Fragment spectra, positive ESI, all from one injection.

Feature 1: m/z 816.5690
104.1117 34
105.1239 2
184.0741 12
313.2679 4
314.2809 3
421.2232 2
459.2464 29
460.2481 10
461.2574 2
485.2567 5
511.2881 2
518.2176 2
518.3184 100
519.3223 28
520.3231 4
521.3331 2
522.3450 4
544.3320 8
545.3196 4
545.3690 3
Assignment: Tentative composition C44H83NO10P+. A better scan would help confirm this. Elutes at 7.0 min.

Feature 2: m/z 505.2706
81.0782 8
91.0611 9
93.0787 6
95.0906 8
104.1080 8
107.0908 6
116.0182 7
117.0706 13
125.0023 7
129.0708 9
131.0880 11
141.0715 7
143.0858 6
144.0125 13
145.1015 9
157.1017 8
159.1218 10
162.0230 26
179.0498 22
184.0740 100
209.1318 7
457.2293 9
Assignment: By mass alone: 157.1017 C12H13+, 145.1015 C11H13+, 143.0858 C11H11+, 117.0706 C9H9+. No confident formula. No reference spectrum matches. Elutes at 6.2 min.

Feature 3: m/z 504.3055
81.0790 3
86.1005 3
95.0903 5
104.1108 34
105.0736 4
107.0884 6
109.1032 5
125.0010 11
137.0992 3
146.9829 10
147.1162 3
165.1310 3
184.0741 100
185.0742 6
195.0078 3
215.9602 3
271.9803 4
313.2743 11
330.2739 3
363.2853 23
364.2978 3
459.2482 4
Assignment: Tentative composition C25H47NO7P+. Likely class: Glycerophospholipids. Elutes at 6.5 min.
Peaks: 184.0741 = C5H15NO4P+; 313.2743 = C19H37O3+

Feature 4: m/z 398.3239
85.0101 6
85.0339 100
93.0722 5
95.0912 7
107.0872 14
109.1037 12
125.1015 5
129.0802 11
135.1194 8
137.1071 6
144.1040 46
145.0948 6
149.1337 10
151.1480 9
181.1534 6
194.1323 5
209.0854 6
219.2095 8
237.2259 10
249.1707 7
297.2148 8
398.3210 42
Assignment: The ion is C23H44NO4+. Some main peaks are unassigned, so the spectrum may be mixed. Elutes at 6.9 min.

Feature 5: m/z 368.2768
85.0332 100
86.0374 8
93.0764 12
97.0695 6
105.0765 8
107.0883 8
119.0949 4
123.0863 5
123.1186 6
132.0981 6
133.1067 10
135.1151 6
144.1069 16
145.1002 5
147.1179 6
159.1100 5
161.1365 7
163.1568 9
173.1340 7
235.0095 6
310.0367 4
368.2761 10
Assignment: Tentative composition C21H38NO4+. Some main peaks are unassigned, so the spectrum may be mixed. Elutes at 5.9 min.

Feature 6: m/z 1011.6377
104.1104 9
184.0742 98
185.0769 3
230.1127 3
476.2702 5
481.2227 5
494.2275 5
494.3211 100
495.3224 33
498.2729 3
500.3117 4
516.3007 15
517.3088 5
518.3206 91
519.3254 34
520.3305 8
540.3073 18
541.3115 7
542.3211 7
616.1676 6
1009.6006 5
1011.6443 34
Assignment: Tentative composition C50H97N2O14P2+. This ion alone may not settle the call. Elutes at 6.1 min.
Peaks: 184.0742 = C5H15NO4P+; 494.2275 = C18H42NO10P2+; 1011.6443 = C50H97N2O14P2+ precursor

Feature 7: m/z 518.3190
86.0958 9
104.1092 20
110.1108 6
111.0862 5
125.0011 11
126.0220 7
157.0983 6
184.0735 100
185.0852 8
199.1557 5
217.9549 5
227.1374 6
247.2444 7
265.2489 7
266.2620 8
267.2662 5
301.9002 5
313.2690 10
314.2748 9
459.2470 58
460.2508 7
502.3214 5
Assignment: The ion is C24H50NNaO7P+. Likely class: Glycerophospholipids. A better scan would help confirm this. Elutes at 7.1 min.
Peaks: 86.0958 = C5H12N+; 459.2470 = C21H41NaO7P+ loss of C3H9N

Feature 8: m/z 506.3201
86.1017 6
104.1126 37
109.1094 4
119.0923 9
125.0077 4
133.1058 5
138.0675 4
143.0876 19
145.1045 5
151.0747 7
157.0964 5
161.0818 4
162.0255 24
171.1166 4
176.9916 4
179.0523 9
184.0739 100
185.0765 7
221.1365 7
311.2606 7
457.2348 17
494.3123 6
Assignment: Tentative composition C25H49NO7P+. Elutes at 6.2 min.
Peaks: 151.0747 = C9H11O2+; 171.1166 = C13H15+; 184.0739 = C5H15NO4P+

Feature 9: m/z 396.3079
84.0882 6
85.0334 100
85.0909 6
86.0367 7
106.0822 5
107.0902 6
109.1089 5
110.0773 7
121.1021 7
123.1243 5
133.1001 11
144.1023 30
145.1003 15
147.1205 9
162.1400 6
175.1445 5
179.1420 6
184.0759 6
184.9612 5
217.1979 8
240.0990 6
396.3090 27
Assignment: The ion is C23H42NO4+. A better scan would help confirm this. Some main peaks are unassigned, so the spectrum may be mixed. Elutes at 6.5 min.

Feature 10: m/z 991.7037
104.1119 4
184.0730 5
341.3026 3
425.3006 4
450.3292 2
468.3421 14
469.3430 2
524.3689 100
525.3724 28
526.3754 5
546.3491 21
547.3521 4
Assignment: Tentative composition C56H100N2O10P+. This ion alone may not settle the call. Some main peaks are unassigned, so the spectrum may be mixed. Elutes at 7.3 min.

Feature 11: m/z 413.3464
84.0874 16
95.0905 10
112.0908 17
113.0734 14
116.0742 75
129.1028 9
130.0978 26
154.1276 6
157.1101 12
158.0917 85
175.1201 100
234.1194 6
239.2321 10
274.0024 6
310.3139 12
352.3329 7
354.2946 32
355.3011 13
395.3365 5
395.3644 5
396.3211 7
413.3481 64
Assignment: [M+H]+ of C22H44N4O3; probably C16:0 N-Acyl Arginine, CCCCCCCCCCCCCCCC(=O)NC(CCCN=C(N)N)C(=O)O or a near isomer. Likely class: Carboxylic acids and derivatives. A better scan would help confirm this. Elutes at 6.8 min.
Chance of each structure for C22H44N4O3 [M+H]+: 0.22 C16:0 N-Acyl Arginine, CCCCCCCCCCCCCCCC(=O)NC(CCCN=C(N)N)C(=O)O; 0.78 not listed
Peaks: 129.1028 = C6H13N2O+; 130.0978 = C5H12N3O+; 158.0917 = C6H12N3O2+; 352.3329 = C21H42N3O+ loss of CH3NO2; 395.3365 = C22H43N4O2+ loss of H2O; 396.3211 = C22H42N3O3+ loss of NH3; 413.3481 = C22H45N4O3+ precursor

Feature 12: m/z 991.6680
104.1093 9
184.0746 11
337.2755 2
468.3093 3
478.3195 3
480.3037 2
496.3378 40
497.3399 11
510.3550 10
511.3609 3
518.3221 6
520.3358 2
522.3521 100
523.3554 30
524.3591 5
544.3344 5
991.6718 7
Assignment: The ion is C48H101N2O14P2+. This ion alone may not settle the call. Some main peaks are unassigned, so the spectrum may be mixed. Elutes at 6.8 min.

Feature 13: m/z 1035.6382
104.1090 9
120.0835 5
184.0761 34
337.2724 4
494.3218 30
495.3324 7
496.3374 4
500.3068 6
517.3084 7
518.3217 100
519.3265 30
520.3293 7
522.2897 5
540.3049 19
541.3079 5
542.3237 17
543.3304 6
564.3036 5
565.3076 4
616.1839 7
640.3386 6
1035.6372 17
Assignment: Tentatively the lipid LPC 18:3 (C26H48NO7P, [2M+H]+). This ion alone may not settle the call. Elutes at 6.1 min.
Peaks: 184.0761 = C12H10NO+; 337.2724 = C21H37O3+; 640.3386 = C29H56NO10P2+; 1035.6372 = C52H97N2O14P2+ precursor

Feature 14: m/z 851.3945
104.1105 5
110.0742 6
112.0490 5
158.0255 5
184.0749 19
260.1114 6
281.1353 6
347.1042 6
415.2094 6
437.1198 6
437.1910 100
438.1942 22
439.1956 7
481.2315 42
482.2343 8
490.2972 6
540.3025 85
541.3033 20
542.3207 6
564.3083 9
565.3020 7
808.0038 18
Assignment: Tentative composition C48H60NaO12+. A better scan would help confirm this. Elutes at 6.0 min.
Peaks: 281.1353 = C13H22NaO5+; 347.1042 = C23H16NaO2+; 415.2094 = C22H32NaO6+; 437.1198 = C22H22NaO8+; 437.1910 = C33H25O+; 565.3020 = C30H45O10+

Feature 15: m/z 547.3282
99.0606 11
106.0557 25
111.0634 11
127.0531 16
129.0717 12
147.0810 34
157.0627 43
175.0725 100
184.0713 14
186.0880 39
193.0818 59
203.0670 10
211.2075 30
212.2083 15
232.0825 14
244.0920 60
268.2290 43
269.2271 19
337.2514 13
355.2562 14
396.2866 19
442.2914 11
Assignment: Likely formula C25H46N4O9 ([M+H]+, ion C25H47N4O9+). Likely class: Polypeptides. Elutes at 5.9 min.
Chance of each structure for C25H46N4O9 [M+H]+: 0.16 CCCCCCCCCCCCCC(=O)NCC(=O)NC(CO)C(=O)NC(CO)C(=O)NC(CO)C(=O)O (in silico); 0.84 not listed
Peaks: 147.0810 = C10H11O+; 157.0627 = C9H7N3+•; 184.0713 = C7H10N3O3+; 186.0880 = C7H12N3O3+; 193.0818 = C6H13N2O5+; 203.0670 = C7H11N2O5+; 232.0825 = C9H14NO6+; 244.0920 = C9H14N3O5+; 269.2271 = C20H29+; 355.2562 = C14H35N4O6+; 396.2866 = C21H38N3O4+; 442.2914 = C22H40N3O6+

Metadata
Species: Mus musculus
MS platform: maXis 4G
Preparation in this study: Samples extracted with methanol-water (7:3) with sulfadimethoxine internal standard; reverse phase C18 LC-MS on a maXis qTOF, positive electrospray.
Treatment: taurocholic acid gavage
Material: jejunum
Extract: methanol-water (7:3)
Data set: Bile acids gavage experiment
